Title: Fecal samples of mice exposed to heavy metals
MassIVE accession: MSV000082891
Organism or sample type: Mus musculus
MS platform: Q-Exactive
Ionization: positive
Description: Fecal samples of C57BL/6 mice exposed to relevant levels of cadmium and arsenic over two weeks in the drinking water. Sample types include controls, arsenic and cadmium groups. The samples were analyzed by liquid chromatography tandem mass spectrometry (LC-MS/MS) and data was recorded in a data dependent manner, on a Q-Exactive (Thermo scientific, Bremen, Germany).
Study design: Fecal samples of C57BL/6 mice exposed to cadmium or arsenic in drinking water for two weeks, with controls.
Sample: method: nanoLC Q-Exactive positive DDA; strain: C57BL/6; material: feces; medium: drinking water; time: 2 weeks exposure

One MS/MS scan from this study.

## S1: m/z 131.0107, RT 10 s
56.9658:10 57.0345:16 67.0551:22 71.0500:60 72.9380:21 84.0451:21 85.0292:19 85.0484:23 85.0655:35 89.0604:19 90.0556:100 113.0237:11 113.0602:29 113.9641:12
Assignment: Ion formula probably C3H8KO3+. This ion alone may not settle the call. Much of the strong signal is not assigned to this ion.
